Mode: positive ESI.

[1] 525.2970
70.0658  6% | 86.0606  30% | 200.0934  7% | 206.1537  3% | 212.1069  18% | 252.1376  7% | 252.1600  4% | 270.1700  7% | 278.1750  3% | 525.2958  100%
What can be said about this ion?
Low-mass fragments fit 86.0606 C4H8NO+, 70.0658 C4H8N+. Often a marker: 70.0658 (proline immonium); isomers are possible. Candidate ion formulas, none certain: C30H41N2O6+ (94% of fragment height). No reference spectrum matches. Retention time: 5.6 min.

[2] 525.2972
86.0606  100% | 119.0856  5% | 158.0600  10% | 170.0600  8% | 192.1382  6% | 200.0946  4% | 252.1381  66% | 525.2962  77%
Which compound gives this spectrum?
Low-mass fragments fit 86.0606 C4H8NO+. Candidate ion formulas, none certain: C30H41N2O6+ (100% of fragment height). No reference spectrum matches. Retention time: 5.7 min.

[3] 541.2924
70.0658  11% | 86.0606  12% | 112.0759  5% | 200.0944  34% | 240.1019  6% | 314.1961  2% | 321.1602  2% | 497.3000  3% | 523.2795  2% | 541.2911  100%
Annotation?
Low-mass fragments fit 112.0759 C6H10NO+, 86.0606 C4H8NO+, 70.0658 C4H8N+. Often a marker: 70.0658 (proline immonium); isomers are possible. Candidate ion formulas, none certain: C30H41N2O7+ (97% of fragment height). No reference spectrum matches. Retention time: 5.6 min.

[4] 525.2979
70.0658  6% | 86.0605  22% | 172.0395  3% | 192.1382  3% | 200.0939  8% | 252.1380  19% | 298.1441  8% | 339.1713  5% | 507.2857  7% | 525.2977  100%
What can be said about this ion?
Ion formula probably C30H41N2O6+. Retention time: 5.5 min.
Assigned peaks: 70.0658: C4H8N+; 86.0605: C4H8NO+; 172.0395: C10H6NO2+; 192.1382: C12H18NO+; 200.0939: C12H12N2O+•; 252.1380: C17H18NO+; 298.1441: C18H20NO3+; 339.1713: C20H23N2O3+ loss of C10H18O3; 507.2857: C30H39N2O5+ loss of H2O; 525.2977: precursor

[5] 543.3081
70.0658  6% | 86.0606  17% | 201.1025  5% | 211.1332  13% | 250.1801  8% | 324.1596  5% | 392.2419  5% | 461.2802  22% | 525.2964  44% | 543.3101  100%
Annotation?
Precursor loses H2O to 525.2964. Low-mass fragments fit 86.0606 C4H8NO+, 70.0658 C4H8N+. Candidate ion formulas, none certain: C30H43N2O7+ (93% of fragment height). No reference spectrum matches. Retention time: 5.6 min.

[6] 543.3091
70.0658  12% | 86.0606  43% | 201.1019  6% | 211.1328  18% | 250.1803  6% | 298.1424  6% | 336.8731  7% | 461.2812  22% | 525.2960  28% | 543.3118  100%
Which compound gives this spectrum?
Low-mass fragments fit 86.0606 C4H8NO+, 70.0658 C4H8N+. Often a marker: 70.0658 (proline immonium); isomers are possible. Candidate ion formulas, none certain: C30H43N2O7+ (80% of fragment height). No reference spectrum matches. Retention time: 5.5 min.

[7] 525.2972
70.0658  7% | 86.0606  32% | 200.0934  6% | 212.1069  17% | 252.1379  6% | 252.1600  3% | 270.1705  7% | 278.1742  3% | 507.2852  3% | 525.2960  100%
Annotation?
Low-mass fragments fit 86.0606 C4H8NO+, 70.0658 C4H8N+. Often a marker: 70.0658 (proline immonium); isomers are possible. Candidate ion formulas, none certain: C30H41N2O6+ (94% of fragment height). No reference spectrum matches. Retention time: 5.6 min.

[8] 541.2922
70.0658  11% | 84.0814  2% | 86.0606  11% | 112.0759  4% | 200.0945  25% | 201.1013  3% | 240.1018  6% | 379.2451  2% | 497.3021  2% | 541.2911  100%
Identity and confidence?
Low-mass fragments fit 112.0759 C6H10NO+, 86.0606 C4H8NO+, 84.0814 C5H10N+, 70.0658 C4H8N+. Often a marker: 70.0658 (proline immonium); isomers are possible. Candidate ion formulas, none certain: C30H41N2O7+ (89% of fragment height). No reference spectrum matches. Retention time: 5.7 min.

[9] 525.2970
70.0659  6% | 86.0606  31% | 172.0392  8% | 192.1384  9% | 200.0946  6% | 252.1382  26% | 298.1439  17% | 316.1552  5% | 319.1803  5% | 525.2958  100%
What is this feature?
Ion formula probably C30H41N2O6+. Retention time: 5.6 min.
Assigned peaks: 70.0659: C4H8N+; 86.0606: C4H8NO+; 172.0392: C10H6NO2+; 192.1384: C12H18NO+; 200.0946: C12H12N2O+•; 252.1382: C17H18NO+; 298.1439: C18H20NO3+; 316.1552: C18H22NO4+; 319.1803: C21H23N2O+; 525.2958: precursor

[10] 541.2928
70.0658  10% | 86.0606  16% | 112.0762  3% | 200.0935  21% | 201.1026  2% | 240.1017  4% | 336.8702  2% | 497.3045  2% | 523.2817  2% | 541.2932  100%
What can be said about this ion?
Precursor loses H2O to 523.2817. Low-mass fragments fit 112.0762 C6H10NO+, 86.0606 C4H8NO+, 70.0658 C4H8N+. Often a marker: 70.0658 (proline immonium); isomers are possible. Formula: undetermined. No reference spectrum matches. Retention time: 5.6 min.

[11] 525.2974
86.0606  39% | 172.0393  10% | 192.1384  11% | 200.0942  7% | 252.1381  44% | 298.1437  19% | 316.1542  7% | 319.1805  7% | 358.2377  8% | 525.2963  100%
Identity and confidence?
Ion formula probably C30H41N2O6+. Retention time: 5.5 min.
Assigned peaks: 86.0606: C4H8NO+; 172.0393: C10H6NO2+; 192.1384: C12H18NO+; 200.0942: C12H12N2O+•; 252.1381: C17H18NO+; 298.1437: C18H20NO3+; 316.1542: C18H22NO4+; 319.1805: C21H23N2O+; 358.2377: C22H32NO3+ loss of C8H9NO3; 525.2963: precursor

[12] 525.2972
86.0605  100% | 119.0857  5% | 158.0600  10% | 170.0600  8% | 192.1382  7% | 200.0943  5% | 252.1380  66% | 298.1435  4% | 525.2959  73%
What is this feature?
Ion formula probably C30H41N2O6+. Retention time: 5.7 min.
Assigned peaks: 86.0605: C4H8NO+; 119.0857: C9H11+; 158.0600: C10H8NO+; 170.0600: C11H8NO+; 192.1382: C12H18NO+; 252.1380: C17H18NO+; 525.2959: precursor

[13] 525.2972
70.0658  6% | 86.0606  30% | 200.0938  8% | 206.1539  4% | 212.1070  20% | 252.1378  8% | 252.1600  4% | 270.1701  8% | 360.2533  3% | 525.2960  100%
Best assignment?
Low-mass fragments fit 86.0606 C4H8NO+, 70.0658 C4H8N+. Often a marker: 70.0658 (proline immonium); isomers are possible. Candidate ion formulas, none certain: C30H41N2O6+ (100% of fragment height); C27H45N2O6S+ (100% of fragment height). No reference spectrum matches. Retention time: 5.6 min.

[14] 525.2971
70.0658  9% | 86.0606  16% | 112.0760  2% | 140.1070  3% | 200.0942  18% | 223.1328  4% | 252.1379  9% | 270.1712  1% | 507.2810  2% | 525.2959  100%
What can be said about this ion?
Ion formula probably C30H41N2O6+. A better scan would help confirm this. Retention time: 5.5 min.
Assigned peaks: 70.0658: C4H8N+; 86.0606: C4H8NO+; 112.0760: C6H10NO+; 140.1070: C8H14NO+; 200.0942: C12H12N2O+•; 223.1328: C13H19O3+; 252.1379: C17H18NO+; 270.1712: C14H24NO4+; 525.2959: precursor

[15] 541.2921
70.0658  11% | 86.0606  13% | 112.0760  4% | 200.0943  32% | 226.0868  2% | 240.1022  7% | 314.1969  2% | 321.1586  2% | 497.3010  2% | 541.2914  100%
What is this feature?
Low-mass fragments fit 112.0760 C6H10NO+, 86.0606 C4H8NO+, 70.0658 C4H8N+. Often a marker: 70.0658 (proline immonium); isomers are possible. Candidate ion formulas, none certain: C30H41N2O7+ (94% of fragment height). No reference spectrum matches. Retention time: 5.6 min.

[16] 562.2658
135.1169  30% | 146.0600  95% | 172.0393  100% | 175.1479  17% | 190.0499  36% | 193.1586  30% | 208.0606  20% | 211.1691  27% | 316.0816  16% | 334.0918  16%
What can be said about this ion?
Candidate ion formulas, none certain: C29H40NO10+ (100% of fragment height). If right, neutral C29H36O10, [M+NH4]+. Assuming C29H40NO10+: peaks explained: 334.0918 C16H16NO7+, 316.0816 C16H14NO6+, 211.1691 C13H23O2+, 208.0606 C10H10NO4+, 193.1586 C13H21O+, 190.0499 C10H8NO3+, 175.1479 C13H19+, 172.0393 C10H6NO2+, 135.1169 C10H15+. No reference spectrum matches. Retention time: 5.5 min.

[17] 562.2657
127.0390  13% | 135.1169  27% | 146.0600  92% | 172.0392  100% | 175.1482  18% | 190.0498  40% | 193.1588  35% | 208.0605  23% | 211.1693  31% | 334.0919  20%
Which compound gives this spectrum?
Candidate ion formulas, none certain: C29H40NO10+ (97% of fragment height). If right, neutral C29H36O10, [M+NH4]+. Assuming C29H40NO10+: peaks explained: 334.0919 C16H16NO7+, 211.1693 C13H23O2+, 208.0605 C10H10NO4+, 193.1588 C13H21O+, 190.0498 C10H8NO3+, 175.1482 C13H19+, 172.0392 C10H6NO2+, 135.1169 C10H15+, 127.0390 C6H7O3+. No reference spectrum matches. Retention time: 5.5 min.

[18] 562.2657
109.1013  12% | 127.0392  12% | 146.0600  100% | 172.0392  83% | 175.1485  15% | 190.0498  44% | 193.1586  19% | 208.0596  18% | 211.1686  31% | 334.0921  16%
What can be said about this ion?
Candidate ion formulas, none certain: C29H40NO10+ (84% of fragment height). Assuming C29H40NO10+: assigned ions: 334.0921 C16H16NO7+, 211.1686 C13H23O2+, 208.0596 C10H10NO4+, 193.1586 C13H21O+, 190.0498 C10H8NO3+, 175.1485 C13H19+, 172.0392 C10H6NO2+, 127.0392 C6H7O3+, 109.1013 C8H13+. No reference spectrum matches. Retention time: 5.6 min.

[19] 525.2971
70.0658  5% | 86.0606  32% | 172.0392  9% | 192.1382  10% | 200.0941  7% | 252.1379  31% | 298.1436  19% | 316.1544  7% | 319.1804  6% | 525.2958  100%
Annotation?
Ion formula probably C30H41N2O6+. Retention time: 5.6 min.
Assigned peaks: 70.0658: C4H8N+; 86.0606: C4H8NO+; 172.0392: C10H6NO2+; 192.1382: C12H18NO+; 200.0941: C12H12N2O+•; 252.1379: C17H18NO+; 298.1436: C18H20NO3+; 316.1544: C18H22NO4+; 319.1804: C21H23N2O+; 525.2958: precursor

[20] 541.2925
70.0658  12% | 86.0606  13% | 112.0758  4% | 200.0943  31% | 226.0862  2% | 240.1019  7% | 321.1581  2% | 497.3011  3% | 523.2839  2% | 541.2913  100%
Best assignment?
Low-mass fragments fit 112.0758 C6H10NO+, 86.0606 C4H8NO+, 70.0658 C4H8N+. Often a marker: 70.0658 (proline immonium); isomers are possible. Candidate ion formulas, none certain: C30H41N2O7+ (93% of fragment height). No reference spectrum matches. Retention time: 5.6 min.

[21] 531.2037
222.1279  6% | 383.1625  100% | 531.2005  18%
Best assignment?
Ion formula probably C22H36NaO13+. A better scan would help confirm this. Much of the strong signal is not assigned to this ion. Retention time: 5.5 min.

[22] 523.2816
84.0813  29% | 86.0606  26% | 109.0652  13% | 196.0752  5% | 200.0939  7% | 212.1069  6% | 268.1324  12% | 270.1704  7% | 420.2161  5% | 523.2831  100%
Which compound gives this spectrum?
Low-mass fragments fit 109.0652 C7H9O+, 86.0606 C4H8NO+, 84.0813 C5H10N+. Often a marker: 84.0813 (lysine or pipecolate immonium); isomers are possible. Candidate ion formulas, none certain: C30H39N2O6+ (87% of fragment height). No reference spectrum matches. Retention time: 5.6 min.

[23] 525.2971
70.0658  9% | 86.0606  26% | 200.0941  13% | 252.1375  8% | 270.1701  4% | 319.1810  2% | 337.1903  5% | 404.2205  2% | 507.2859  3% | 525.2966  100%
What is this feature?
Ion formula probably C30H41N2O6+. A better scan would help confirm this. Retention time: 5.5 min.
Assigned peaks: 70.0658: C4H8N+; 86.0606: C4H8NO+; 200.0941: C12H12N2O+•; 252.1375: C17H18NO+; 270.1701: C14H24NO4+; 319.1810: C21H23N2O+; 337.1903: C21H25N2O2+ loss of C9H16O4; 507.2859: C30H39N2O5+ loss of H2O; 525.2966: precursor

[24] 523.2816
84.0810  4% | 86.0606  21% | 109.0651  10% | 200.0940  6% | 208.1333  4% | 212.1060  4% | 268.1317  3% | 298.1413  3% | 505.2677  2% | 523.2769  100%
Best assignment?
Low-mass fragments fit 109.0651 C7H9O+, 86.0606 C4H8NO+, 84.0810 C5H10N+. Often a marker: 84.0810 (lysine or pipecolate immonium); isomers are possible. Formula: undetermined. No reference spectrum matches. Retention time: 5.7 min.

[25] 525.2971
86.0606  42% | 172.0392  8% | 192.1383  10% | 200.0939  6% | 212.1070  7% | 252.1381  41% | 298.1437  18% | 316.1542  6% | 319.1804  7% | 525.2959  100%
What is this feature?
Ion formula probably C30H41N2O6+. Retention time: 5.5 min.
Assigned peaks: 86.0606: C4H8NO+; 172.0392: C10H6NO2+; 192.1383: C12H18NO+; 200.0939: C12H12N2O+•; 212.1070: C14H14NO+; 252.1381: C17H18NO+; 298.1437: C18H20NO3+; 316.1542: C18H22NO4+; 319.1804: C21H23N2O+; 525.2959: precursor

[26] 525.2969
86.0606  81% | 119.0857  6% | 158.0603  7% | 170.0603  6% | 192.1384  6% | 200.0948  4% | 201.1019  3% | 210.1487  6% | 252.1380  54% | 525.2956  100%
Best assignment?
Low-mass fragments fit 119.0857 C9H11+, 86.0606 C4H8NO+. Candidate ion formulas, none certain: C30H41N2O6+ (97% of fragment height). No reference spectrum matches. Retention time: 5.7 min.

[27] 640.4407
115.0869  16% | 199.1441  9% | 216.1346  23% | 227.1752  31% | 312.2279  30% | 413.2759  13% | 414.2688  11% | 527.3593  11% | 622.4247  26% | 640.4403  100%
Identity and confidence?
Low-mass fragments fit 115.0869 C5H11N2O+. Formula: undetermined. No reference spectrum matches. Retention time: 5.6 min.

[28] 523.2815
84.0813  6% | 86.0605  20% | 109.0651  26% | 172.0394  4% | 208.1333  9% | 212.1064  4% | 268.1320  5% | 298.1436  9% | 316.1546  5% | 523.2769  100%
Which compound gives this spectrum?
Low-mass fragments fit 109.0651 C7H9O+, 86.0605 C4H8NO+, 84.0813 C5H10N+. Often a marker: 84.0813 (lysine or pipecolate immonium); isomers are possible. Formula: undetermined. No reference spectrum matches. Retention time: 5.7 min.

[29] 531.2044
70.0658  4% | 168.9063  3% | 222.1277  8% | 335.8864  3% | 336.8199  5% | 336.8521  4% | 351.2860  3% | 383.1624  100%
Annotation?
Ion formula probably C22H36NaO13+. A better scan would help confirm this. Much of the strong signal is not assigned to this ion. Retention time: 5.5 min.

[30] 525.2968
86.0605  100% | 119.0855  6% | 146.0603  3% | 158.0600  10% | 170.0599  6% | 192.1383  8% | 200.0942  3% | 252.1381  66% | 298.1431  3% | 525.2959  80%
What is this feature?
Ion formula probably C30H41N2O6+. Retention time: 5.7 min.
Assigned peaks: 86.0605: C4H8NO+; 119.0855: C9H11+; 158.0600: C10H8NO+; 170.0599: C11H8NO+; 192.1383: C12H18NO+; 252.1381: C17H18NO+; 525.2959: precursor

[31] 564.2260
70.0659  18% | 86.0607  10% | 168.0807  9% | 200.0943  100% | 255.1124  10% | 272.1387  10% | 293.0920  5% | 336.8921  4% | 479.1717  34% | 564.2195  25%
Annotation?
Ion formula probably C24H38NO14+. A better scan would help confirm this. Much of the strong signal is not assigned to this ion. Retention time: 5.6 min.

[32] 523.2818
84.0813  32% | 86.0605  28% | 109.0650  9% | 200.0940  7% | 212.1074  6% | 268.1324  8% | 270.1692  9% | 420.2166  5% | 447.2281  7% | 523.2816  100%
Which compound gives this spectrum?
Low-mass fragments fit 109.0650 C7H9O+, 86.0605 C4H8NO+, 84.0813 C5H10N+. Often a marker: 84.0813 (lysine or pipecolate immonium); isomers are possible. Candidate ion formulas, none certain: C30H39N2O6+ (90% of fragment height). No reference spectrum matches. Retention time: 5.6 min.

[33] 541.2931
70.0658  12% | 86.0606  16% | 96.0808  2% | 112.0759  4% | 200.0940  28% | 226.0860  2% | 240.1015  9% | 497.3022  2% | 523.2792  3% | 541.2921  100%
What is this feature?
Low-mass fragments fit 112.0759 C6H10NO+, 96.0808 C6H10N+, 86.0606 C4H8NO+, 70.0658 C4H8N+. Often a marker: 70.0658 (proline immonium); isomers are possible. Candidate ion formulas, none certain: C30H41N2O7+ (97% of fragment height). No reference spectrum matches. Retention time: 5.6 min.

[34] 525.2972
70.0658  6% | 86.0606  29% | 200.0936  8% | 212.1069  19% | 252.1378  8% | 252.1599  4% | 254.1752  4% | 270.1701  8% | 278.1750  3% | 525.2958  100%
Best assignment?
Low-mass fragments fit 86.0606 C4H8NO+, 70.0658 C4H8N+. Often a marker: 70.0658 (proline immonium); isomers are possible. Candidate ion formulas, none certain: C30H41N2O6+ (100% of fragment height). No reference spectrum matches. Retention time: 5.6 min.

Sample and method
Organism or sample type: Indigofera tinctoria
MS platform: Orbitrap Fusion
Sample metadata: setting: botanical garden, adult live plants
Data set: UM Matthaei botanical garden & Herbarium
